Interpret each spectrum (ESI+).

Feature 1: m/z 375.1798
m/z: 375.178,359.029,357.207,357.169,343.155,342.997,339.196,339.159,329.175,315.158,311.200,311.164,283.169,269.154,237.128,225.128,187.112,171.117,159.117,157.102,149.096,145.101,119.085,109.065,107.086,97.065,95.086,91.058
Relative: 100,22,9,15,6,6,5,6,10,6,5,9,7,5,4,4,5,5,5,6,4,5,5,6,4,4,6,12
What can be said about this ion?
Ion formula probably C21H27O6+. Retention time: 7.9 min.
Annotated peaks: 375.178 = C21H27O6+ (precursor); 357.169 = C21H25O5+; 343.155 = C20H23O5+; 339.159 = C21H23O4+; 329.175 = C20H25O4+; 315.158 = C19H23O4+; 311.164 = C20H23O3+; 283.169 = C19H23O2+; 269.154 = C18H21O2+; 237.128 = C17H17O+; 225.128 = C16H17O+; 187.112 = C13H15O+; 171.117 = C13H15+; 159.117 = C12H15+; 157.102 = C12H13+; 149.096 = C10H13O+; 145.101 = C11H13+; 119.085 = C9H11+; 109.065 = C7H9O+; 107.086 = C8H11+; 97.065 = C6H9O+; 95.086 = C7H11+

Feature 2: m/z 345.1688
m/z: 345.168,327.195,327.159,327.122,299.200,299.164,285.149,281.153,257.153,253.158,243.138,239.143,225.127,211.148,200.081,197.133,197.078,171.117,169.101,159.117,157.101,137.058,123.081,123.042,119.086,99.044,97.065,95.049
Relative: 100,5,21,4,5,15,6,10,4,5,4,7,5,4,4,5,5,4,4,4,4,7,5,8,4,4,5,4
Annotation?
Precursor loses H2O to 327.159, CH2O2 to 299.164, C2H4O2 to 285.149, CH2O2 + H2O to 281.153. Ranked ion formulas (unconfirmed): C20H25O5+ 0.85. If C20H25O5+: main product ions: 327.159 C20H23O4+, 299.164 C19H23O3+, 285.149 C18H21O3+, 281.153 C19H21O2+, 257.153 C17H21O2+, 253.158 C18H21O+, 243.138 C16H19O2+, 239.143 C17H19O+, 225.127 C16H17O+, 211.148 C16H19+, 197.133 C15H17+, 171.117 C13H15+, 169.101 C13H13+, 159.117 C12H15+, 157.101 C12H13+, 119.086 C9H11+, 99.044 C5H7O2+, 97.065 C6H9O+, 95.049 C6H7O+. Retention time: 7.7 min.

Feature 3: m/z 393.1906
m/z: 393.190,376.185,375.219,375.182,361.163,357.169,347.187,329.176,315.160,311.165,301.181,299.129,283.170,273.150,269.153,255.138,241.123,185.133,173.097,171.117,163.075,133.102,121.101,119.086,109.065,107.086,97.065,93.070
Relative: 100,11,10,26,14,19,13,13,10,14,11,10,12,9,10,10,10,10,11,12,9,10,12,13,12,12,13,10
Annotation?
Ion C21H29O7+, likely [M+H]+ of C21H28O7; structure open. Class: Prenol lipids. Retention time: 7.7 min.
Annotated peaks: 393.190 = C21H29O7+ (precursor); 357.169 = C21H25O5+; 329.176 = C20H25O4+; 315.160 = C19H23O4+; 311.165 = C20H23O3+; 283.170 = C19H23O2+; 269.153 = C18H21O2+; 255.138 = C17H19O2+; 241.123 = C16H17O2+; 185.133 = C14H17+; 173.097 = C12H13O+; 171.117 = C13H15+; 163.075 = C10H11O2+; 133.102 = C10H13+; 121.101 = C9H13+; 119.086 = C9H11+; 109.065 = C7H9O+; 107.086 = C8H11+; 97.065 = C6H9O+; 93.070 = C7H9+

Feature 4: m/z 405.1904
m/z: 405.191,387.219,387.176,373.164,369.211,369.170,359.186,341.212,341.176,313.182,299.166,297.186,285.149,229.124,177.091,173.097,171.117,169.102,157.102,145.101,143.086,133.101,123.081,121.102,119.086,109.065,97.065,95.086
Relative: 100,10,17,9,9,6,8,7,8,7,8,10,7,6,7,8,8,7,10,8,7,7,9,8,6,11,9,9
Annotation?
Ion formula probably C22H29O7+. Retention time: 8.0 min.
Annotated peaks: 405.191 = C22H29O7+ (precursor); 373.164 = C21H25O6+; 369.170 = C22H25O5+; 359.186 = C21H27O5+; 341.176 = C21H25O4+; 285.149 = C18H21O3+; 177.091 = C11H13O2+; 171.117 = C13H15+; 169.102 = C13H13+; 157.102 = C12H13+; 145.101 = C11H13+; 143.086 = C11H11+; 133.101 = C10H13+; 121.102 = C9H13+; 119.086 = C9H11+; 109.065 = C7H9O+; 97.065 = C6H9O+; 95.086 = C7H11+

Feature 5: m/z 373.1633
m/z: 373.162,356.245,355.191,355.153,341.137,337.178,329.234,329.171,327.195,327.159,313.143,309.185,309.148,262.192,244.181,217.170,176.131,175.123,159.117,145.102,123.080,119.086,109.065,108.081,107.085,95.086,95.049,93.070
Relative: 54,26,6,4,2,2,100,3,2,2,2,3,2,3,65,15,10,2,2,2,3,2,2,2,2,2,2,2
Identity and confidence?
Ion formula probably C19H26NaO6+. Some main peaks are unassigned, so the spectrum may be mixed. Retention time: 8.0 min.

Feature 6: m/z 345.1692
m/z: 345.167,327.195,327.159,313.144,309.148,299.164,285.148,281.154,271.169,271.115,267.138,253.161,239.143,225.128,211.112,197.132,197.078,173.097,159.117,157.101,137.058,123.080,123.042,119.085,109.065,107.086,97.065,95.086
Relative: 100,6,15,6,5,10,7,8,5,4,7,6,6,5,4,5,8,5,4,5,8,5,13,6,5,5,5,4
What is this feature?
Precursor loses H2O to 327.159, CH2O2 to 299.164, C2H4O2 to 285.148, CH2O2 + H2O to 281.154. Fragments with one fitting formula: 159.117 C12H15+, 157.101 C12H13+, 119.085 C9H11+, 109.065 C7H9O+, 107.086 C8H11+, 97.065 C6H9O+, 95.086 C7H11+. Retention time: 8.0 min.

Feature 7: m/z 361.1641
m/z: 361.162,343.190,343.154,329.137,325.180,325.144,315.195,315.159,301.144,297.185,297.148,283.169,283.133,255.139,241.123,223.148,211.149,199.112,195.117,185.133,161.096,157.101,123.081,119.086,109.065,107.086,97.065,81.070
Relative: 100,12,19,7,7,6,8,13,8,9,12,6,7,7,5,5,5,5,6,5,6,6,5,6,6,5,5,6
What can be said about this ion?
Precursor loses H2O to 343.154, CH2O2 to 315.159, C2H4O2 to 301.144, CH2O2 + H2O to 297.148. Fragments with one fitting formula: 157.101 C12H13+, 119.086 C9H11+, 109.065 C7H9O+, 107.086 C8H11+, 97.065 C6H9O+, 81.070 C6H9+. Retention time: 7.8 min.

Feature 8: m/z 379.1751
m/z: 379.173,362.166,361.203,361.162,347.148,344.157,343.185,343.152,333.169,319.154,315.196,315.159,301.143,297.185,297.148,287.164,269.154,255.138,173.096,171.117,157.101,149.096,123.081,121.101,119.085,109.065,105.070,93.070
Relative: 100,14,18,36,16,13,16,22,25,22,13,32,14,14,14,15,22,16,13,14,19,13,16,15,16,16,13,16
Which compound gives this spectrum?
Ion C20H27O7+, likely [M+H]+ of C20H26O7; structure open. Retention time: 7.5 min.
Annotated peaks: 379.173 = C20H27O7+ (precursor); 333.169 = C19H25O5+; 319.154 = C18H23O5+; 315.159 = C19H23O4+; 301.143 = C18H21O4+; 297.148 = C19H21O3+; 287.164 = C18H23O3+; 269.154 = C18H21O2+; 255.138 = C17H19O2+; 173.096 = C12H13O+; 171.117 = C13H15+; 157.101 = C12H13+; 149.096 = C10H13O+; 121.101 = C9H13+; 119.085 = C9H11+; 109.065 = C7H9O+; 105.070 = C8H9+; 93.070 = C7H9+

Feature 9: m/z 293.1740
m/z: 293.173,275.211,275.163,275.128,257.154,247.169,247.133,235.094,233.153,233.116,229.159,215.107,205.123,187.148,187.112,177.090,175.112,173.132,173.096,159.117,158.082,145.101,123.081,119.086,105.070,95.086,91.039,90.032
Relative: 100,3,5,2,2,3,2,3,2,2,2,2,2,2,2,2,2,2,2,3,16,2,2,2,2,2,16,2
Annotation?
Ion formula probably C17H25O4+. This scan alone may not settle the call. Retention time: 7.9 min.
Annotated peaks: 293.173 = C17H25O4+ (precursor); 275.163 = C17H23O3+; 257.154 = C17H21O2+; 247.169 = C16H23O2+; 247.133 = C15H19O3+; 233.153 = C15H21O2+; 233.116 = C14H17O3+; 229.159 = C16H21O+; 215.107 = C14H15O2+; 205.123 = C13H17O2+; 187.148 = C14H19+; 187.112 = C13H15O+; 177.090 = C11H13O2+; 175.112 = C12H15O+; 173.132 = C13H17+; 173.096 = C12H13O+; 159.117 = C12H15+; 145.101 = C11H13+; 119.086 = C9H11+; 105.070 = C8H9+; 95.086 = C7H11+; 91.039 = C3H7O3+

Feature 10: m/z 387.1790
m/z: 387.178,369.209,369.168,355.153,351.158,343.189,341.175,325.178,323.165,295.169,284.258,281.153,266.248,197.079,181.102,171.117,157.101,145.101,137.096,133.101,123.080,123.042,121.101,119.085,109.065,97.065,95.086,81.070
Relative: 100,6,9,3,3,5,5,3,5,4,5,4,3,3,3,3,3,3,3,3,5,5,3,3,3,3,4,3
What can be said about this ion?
Ion C20H28NaO6+, likely [M+Na]+ of C20H28O6; structure open. This scan alone may not settle the call. Retention time: 7.9 min.
Annotated peaks: 387.178 = C20H28NaO6+ (precursor); 369.168 = C20H26NaO5+; 343.189 = C19H28NaO4+; 325.178 = C19H26NaO3+; 295.169 = C20H23O2+; 281.153 = C19H21O2+; 197.079 = C8H14NaO4+; 181.102 = C14H13+; 171.117 = C13H15+; 157.101 = C12H13+; 145.101 = C11H13+; 137.096 = C9H13O+; 133.101 = C10H13+; 123.042 = C5H8NaO2+; 121.101 = C9H13+; 119.085 = C9H11+; 109.065 = C7H9O+; 97.065 = C6H9O+; 95.086 = C7H11+; 81.070 = C6H9+

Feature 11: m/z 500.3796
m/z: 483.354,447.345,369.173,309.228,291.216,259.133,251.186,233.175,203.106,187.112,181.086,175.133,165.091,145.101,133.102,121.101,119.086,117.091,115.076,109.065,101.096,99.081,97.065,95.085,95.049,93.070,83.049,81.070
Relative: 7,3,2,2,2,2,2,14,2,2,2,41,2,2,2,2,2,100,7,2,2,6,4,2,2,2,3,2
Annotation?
[M+NH4]+ of C24H50O9, probably PPG (8), CC(O)COC(C)COC(C)COC(C)COC(C)COC(C)COC(C)COC(C)CO. Class: Organooxygen compounds. Retention time: 7.7 min.
Annotated peaks: 483.354 = C24H51O9+; 233.175 = C12H25O4+; 175.133 = C9H19O3+; 117.091 = C6H13O2+; 115.076 = C6H11O2+; 99.081 = C6H11O+
Structure candidates for C24H50O9 [M+NH4]+, most likely first: PPG (8), CC(O)COC(C)COC(C)COC(C)COC(C)COC(C)COC(C)COC(C)CO, p=75%; OCCCOCCCOCCCOCCCOCCCOCCCOCCCOCCCO, p=5%; CC(O)COC(C)COC(C)COC(C)COCC(C)OCC(C)OCC(C)OCC(C)O, p=4%; none of these, p=16%

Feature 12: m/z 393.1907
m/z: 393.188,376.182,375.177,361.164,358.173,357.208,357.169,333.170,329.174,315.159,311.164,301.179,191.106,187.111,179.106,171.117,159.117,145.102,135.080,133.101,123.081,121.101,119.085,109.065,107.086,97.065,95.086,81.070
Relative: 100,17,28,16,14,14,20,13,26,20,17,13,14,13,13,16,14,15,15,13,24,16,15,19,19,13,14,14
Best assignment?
Ion C21H29O7+, likely [M+H]+ of C21H28O7; structure open. Retention time: 7.9 min.
Annotated peaks: 393.188 = C21H29O7+ (precursor); 361.164 = C20H25O6+; 357.169 = C21H25O5+; 333.170 = C19H25O5+; 315.159 = C19H23O4+; 311.164 = C20H23O3+; 301.179 = C19H25O3+; 191.106 = C12H15O2+; 187.111 = C13H15O+; 179.106 = C11H15O2+; 171.117 = C13H15+; 159.117 = C12H15+; 145.102 = C11H13+; 135.080 = C9H11O+; 133.101 = C10H13+; 121.101 = C9H13+; 119.085 = C9H11+; 109.065 = C7H9O+; 107.086 = C8H11+; 97.065 = C6H9O+; 95.086 = C7H11+; 81.070 = C6H9+

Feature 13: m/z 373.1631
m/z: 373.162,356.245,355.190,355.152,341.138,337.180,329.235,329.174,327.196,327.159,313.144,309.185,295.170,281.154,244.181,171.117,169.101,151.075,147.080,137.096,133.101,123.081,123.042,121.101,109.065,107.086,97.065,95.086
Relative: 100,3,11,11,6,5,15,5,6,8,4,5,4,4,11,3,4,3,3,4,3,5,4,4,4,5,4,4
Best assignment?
Ion formula probably C19H26NaO6+. This scan alone may not settle the call. Retention time: 7.8 min.
Annotated peaks: 373.162 = C19H26NaO6+ (precursor); 355.152 = C19H24NaO5+; 313.144 = C19H21O4+; 281.154 = C19H21O2+; 171.117 = C13H15+; 169.101 = C13H13+; 151.075 = C9H11O2+; 147.080 = C10H11O+; 137.096 = C9H13O+; 133.101 = C10H13+; 123.042 = C5H8NaO2+; 121.101 = C9H13+; 109.065 = C7H9O+; 107.086 = C8H11+; 97.065 = C6H9O+; 95.086 = C7H11+

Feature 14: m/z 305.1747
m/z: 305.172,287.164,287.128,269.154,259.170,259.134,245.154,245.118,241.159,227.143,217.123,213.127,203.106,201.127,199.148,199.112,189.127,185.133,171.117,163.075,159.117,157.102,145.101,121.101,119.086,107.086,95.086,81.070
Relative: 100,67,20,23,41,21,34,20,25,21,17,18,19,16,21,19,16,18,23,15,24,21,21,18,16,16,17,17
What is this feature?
Precursor loses H2O to 287.164, CH2O2 to 259.170, C2H4O2 to 245.154, CH2O2 + H2O to 241.159. Fragments with one fitting formula: 171.117 C13H15+, 159.117 C12H15+, 157.102 C12H13+, 145.101 C11H13+, 121.101 C9H13+, 119.086 C9H11+, 107.086 C8H11+, 95.086 C7H11+, 81.070 C6H9+. Retention time: 7.8 min.

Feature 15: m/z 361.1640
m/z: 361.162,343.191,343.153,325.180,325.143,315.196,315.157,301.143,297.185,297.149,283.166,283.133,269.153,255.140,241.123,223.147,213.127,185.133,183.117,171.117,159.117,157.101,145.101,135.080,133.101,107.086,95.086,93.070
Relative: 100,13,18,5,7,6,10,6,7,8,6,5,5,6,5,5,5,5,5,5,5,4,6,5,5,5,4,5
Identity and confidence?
Precursor loses H2O to 343.153, 2 H2O to 325.143, CH2O2 to 315.157, CH2O2 + H2O to 297.149. Fragments with one fitting formula: 171.117 C13H15+, 159.117 C12H15+, 157.101 C12H13+, 145.101 C11H13+, 135.080 C9H11O+, 133.101 C10H13+, 107.086 C8H11+, 95.086 C7H11+, 93.070 C7H9+. Retention time: 7.7 min.

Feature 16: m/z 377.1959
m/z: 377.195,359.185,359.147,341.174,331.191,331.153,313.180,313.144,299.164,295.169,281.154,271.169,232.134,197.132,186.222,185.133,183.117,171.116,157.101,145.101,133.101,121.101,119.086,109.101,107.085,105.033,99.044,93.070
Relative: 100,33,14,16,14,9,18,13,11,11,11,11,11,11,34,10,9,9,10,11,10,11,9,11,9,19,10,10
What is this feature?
Ion C21H29O6+, likely [M+H]+ of C21H28O6; structure open. Retention time: 7.8 min.
Annotated peaks: 377.195 = C21H29O6+ (precursor); 359.185 = C21H27O5+; 341.174 = C21H25O4+; 331.191 = C20H27O4+; 331.153 = C19H23O5+; 313.180 = C20H25O3+; 313.144 = C19H21O4+; 299.164 = C19H23O3+; 295.169 = C20H23O2+; 281.154 = C19H21O2+; 271.169 = C18H23O2+; 197.132 = C15H17+; 185.133 = C14H17+; 183.117 = C14H15+; 171.116 = C13H15+; 157.101 = C12H13+; 145.101 = C11H13+; 133.101 = C10H13+; 121.101 = C9H13+; 119.086 = C9H11+; 109.101 = C8H13+; 107.085 = C8H11+; 105.033 = C7H5O+; 99.044 = C5H7O2+; 93.070 = C7H9+
Structure candidates for C21H28O6 [M+H]+, most likely first: COC1=C(C)C2CC(=O)OC3CC4C(C)CC(=O)C(O)C4(C)C(C1=O)C32C, p=15%; COC1CC(C)C2CC3OC(=O)CC4C(C)=C(O)C(=O)C(C2(C)C1=O)C34C (in silico), p=3%; none of these, p=82%

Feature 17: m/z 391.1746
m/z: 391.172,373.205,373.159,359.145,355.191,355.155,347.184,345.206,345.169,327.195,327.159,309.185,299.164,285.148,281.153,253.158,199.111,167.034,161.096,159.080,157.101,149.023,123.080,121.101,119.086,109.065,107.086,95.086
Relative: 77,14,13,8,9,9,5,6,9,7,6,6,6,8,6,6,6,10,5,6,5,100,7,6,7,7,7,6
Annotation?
Fragments with one fitting formula: 157.101 C12H13+, 121.101 C9H13+, 119.086 C9H11+, 109.065 C7H9O+, 107.086 C8H11+, 95.086 C7H11+. Ranked ion formulas (unconfirmed): C21H27O7+ 0.50. Retention time: 7.7 min.

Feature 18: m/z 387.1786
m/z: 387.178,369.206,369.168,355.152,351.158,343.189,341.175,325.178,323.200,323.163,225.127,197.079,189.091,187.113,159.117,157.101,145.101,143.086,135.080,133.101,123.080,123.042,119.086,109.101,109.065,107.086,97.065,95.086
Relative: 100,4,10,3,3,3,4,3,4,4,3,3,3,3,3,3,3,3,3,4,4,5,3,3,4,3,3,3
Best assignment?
Ion C20H28NaO6+, likely [M+Na]+ of C20H28O6; structure open. This scan alone may not settle the call. Retention time: 7.7 min.
Annotated peaks: 387.178 = C20H28NaO6+ (precursor); 369.168 = C20H26NaO5+; 355.152 = C19H24NaO5+; 325.178 = C19H26NaO3+; 225.127 = C16H17O+; 197.079 = C8H14NaO4+; 189.091 = C12H13O2+; 187.113 = C13H15O+; 159.117 = C12H15+; 157.101 = C12H13+; 145.101 = C11H13+; 143.086 = C11H11+; 135.080 = C9H11O+; 133.101 = C10H13+; 123.042 = C5H8NaO2+; 119.086 = C9H11+; 109.101 = C8H13+; 109.065 = C7H9O+; 107.086 = C8H11+; 97.065 = C6H9O+; 95.086 = C7H11+

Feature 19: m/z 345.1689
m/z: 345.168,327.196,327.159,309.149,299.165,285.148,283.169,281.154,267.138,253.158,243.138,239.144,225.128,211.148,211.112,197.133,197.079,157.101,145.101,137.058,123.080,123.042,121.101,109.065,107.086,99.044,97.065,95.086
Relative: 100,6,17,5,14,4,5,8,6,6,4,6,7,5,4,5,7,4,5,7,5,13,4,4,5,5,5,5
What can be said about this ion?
Precursor loses H2O to 327.159, CH2O2 to 299.165, C2H4O2 to 285.148, CH2O2 + H2O to 281.154. Fragments with one fitting formula: 157.101 C12H13+, 145.101 C11H13+, 121.101 C9H13+, 109.065 C7H9O+, 107.086 C8H11+, 99.044 C5H7O2+, 97.065 C6H9O+, 95.086 C7H11+. Retention time: 7.9 min.

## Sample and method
Source given for the study: environmental samples
Acquired on: Q Exactive
Preparation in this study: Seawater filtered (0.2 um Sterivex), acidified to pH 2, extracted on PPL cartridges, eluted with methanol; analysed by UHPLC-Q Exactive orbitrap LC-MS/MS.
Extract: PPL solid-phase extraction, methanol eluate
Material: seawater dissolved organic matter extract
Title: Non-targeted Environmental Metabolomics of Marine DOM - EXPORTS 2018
